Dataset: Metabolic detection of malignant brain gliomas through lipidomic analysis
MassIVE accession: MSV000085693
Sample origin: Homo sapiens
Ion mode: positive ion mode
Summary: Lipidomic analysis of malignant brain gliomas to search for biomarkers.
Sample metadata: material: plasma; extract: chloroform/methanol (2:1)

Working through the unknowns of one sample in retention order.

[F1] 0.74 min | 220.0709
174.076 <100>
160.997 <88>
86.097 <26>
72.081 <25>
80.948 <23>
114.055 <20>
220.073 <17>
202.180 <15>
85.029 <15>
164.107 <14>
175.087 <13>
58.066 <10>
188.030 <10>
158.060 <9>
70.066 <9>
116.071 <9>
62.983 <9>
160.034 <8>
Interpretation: Mass differences fit C3H9N to 160.997. Tentative composition C6H16NNaO4P+. This ion alone may not settle the call.

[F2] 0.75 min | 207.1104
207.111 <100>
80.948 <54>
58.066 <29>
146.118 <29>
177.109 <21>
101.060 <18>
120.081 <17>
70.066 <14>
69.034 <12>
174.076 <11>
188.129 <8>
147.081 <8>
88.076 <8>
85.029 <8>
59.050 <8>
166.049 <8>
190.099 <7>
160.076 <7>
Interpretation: Low-mass fragments fit 101.060 C5H9O2+, 88.076 C4H10NO+, 70.066 C4H8N+, 69.034 C4H5O+, 58.066 C3H8N+.

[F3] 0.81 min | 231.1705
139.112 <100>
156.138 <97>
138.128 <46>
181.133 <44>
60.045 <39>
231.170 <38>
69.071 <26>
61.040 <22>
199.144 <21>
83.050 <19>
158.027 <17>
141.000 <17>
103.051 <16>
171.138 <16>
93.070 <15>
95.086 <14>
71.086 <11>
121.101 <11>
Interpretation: Mass differences fit C2H5NO2 to 156.138. Ion C11H23N2O3+, likely [M+H]+ of C11H22N2O3; structure open. Estimated probability 0.83.

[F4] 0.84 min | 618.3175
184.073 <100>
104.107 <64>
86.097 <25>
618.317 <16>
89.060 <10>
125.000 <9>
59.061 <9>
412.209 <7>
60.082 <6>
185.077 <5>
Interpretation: Low-mass fragments fit 104.107 C5H14NO+, 89.060 C4H9O2+, 86.097 C5H12N+, 60.082 C3H10N+, 59.061 C2H7N2+.

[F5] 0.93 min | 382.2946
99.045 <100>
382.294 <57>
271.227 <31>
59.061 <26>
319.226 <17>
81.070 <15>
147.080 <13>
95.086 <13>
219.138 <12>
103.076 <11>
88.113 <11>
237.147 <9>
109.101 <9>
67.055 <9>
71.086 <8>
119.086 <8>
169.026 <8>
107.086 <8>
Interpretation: Tentative composition C22H40NO4+. Estimated probability 0.80.

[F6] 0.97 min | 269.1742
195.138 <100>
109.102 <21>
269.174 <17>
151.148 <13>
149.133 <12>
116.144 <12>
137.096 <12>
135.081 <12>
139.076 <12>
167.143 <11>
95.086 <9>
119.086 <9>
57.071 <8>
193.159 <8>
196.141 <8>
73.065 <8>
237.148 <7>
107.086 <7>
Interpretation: Ion C15H25O4+, likely [M+H]+ of C15H24O4; structure open. Estimated probability 0.90.

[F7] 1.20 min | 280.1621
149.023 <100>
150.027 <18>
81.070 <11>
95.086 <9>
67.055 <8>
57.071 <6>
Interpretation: Low-mass fragments fit 95.086 C7H11+, 81.070 C6H9+, 67.055 C5H7+, 57.071 C4H9+.

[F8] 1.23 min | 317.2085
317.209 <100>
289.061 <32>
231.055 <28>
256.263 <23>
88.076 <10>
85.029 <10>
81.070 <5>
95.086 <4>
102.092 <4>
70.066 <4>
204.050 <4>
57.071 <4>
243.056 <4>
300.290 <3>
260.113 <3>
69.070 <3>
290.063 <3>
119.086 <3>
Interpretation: Low-mass fragments fit 95.086 C7H11+, 88.076 C4H10NO+, 85.029 C4H5O2+, 81.070 C6H9+, 70.066 C4H8N+.

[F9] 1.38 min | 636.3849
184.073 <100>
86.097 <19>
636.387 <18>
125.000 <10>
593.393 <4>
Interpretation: Tentative composition C31H59NO10P+.

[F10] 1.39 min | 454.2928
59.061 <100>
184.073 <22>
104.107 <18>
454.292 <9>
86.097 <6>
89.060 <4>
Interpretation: A weak lead: LPC 13:0, C21H44NO7P, [M+H]+. Much of the strong signal is not assigned to this ion.

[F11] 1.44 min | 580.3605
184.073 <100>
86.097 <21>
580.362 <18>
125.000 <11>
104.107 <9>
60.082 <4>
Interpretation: Ion C28H55NO9P+, likely [M+H]+ of C28H54NO9P; structure open. Likely class: Glycerophospholipids. Estimated probability 0.94.

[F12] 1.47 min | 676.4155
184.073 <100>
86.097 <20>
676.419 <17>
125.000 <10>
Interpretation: A weak lead: PC 26:3;O2, C34H62NO10P, [M+H]+. Estimated probability 0.67.

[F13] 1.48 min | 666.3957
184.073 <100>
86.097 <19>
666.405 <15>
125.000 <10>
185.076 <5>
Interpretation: Likely the lipid PC 24:2;O3 (C32H60NO11P, [M+H]+). Estimated probability 0.80.

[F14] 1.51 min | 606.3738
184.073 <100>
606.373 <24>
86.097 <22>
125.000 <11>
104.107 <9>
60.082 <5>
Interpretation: A weak lead: PC 22:2;O, C30H56NO9P, [M+H]+. Estimated probability 0.56.

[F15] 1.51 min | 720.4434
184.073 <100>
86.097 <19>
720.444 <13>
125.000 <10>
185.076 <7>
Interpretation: Likely the lipid PC 28:3;O3 (C36H66NO11P, [M+H]+). Estimated probability 0.74.

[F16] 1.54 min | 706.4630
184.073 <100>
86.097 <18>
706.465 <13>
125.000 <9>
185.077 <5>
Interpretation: Composition C36H69NO10P+; not identified further. Likely class: Glycerophospholipids. Estimated probability 0.98.

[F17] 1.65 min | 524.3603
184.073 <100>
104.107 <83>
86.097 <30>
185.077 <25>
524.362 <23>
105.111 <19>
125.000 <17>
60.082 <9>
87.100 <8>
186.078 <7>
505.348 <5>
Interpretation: Tentative composition C26H53NO7P+. Likely class: Glycerophospholipids. What was isolated is the M+2 isotope of that ion. Estimated probability 0.89.

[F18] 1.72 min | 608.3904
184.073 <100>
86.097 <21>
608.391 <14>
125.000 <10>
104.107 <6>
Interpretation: A weak lead: PC 22:1;O, C30H58NO9P, [M+H]+. Estimated probability 0.80.

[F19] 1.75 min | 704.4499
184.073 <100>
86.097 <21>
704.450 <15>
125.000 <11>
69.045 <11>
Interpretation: A weak lead: PC 28:3;O2, C36H66NO10P, [M+H]+. Estimated probability 0.66.

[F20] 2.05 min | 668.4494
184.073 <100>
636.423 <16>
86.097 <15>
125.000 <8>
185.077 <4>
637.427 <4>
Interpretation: Mass differences fit CH4O to 636.423. Ion C33H67NO10P+, likely [M+H]+ of C33H66NO10P; structure open. Likely class: Glycerophospholipids. Estimated probability 0.87.
Chance of each structure for C33H66NO10P [M+H]+: CCCCCCCCCCCCCCCCCC(=O)OCC(COP(=O)([O-])OCC[N+](C)(C)C)OC(=O)CCCC(OC)OC (in silico) 7%; other 93%

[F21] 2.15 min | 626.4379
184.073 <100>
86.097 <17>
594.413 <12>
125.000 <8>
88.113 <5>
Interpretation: Mass differences fit CH4O to 594.413. Low-mass fragments fit 88.113 C5H14N+, 86.097 C5H12N+.

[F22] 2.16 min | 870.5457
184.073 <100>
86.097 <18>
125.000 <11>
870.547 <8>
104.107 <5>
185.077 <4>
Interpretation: Tentative composition C46H81NO12P+. Likely class: Glycerophospholipids. Estimated probability 0.76.
Chance of each structure: CCCCCC(O)C=CC1C(=O)CC(O)C1CCCCCCC(=O)OC(COC(=O)CCCCCCCCc1oc(CCC)c(C)c1C)COP(=O)(O)OCC[N+](C)(C)C as [M+H]+ 15%; CCCCCC(O)C=CC1C(=O)CC(O)C1CCCCCCC(=O)OCC(COP(=O)(O)OCC[N+](C)(C)C)OC(=O)CCCCCCCCc1oc(CCC)c(C)c1C as [M+H]+ 8%; CCC=CCC(C=CC1C2CC(OO2)C1CC=CCCCC(=O)OC(COC(=O)CCCCCCCC=CCCCCCCCC)COP(=O)([O-])OCC[N+](C)(C)C)OO as [M+H]+ 3%; other 74%

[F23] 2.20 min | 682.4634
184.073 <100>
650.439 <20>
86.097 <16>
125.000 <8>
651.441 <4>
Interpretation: Mass differences fit CH4O to 650.439. Low-mass fragments fit 86.097 C5H12N+.

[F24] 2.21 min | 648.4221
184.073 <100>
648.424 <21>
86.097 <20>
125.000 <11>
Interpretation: Tentative composition C33H63NO9P+.

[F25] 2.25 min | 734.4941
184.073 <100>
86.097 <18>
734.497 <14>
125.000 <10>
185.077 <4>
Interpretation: Likely the lipid PS 32:1 (C38H72NO10P, [M+H]+). Estimated probability 0.89.
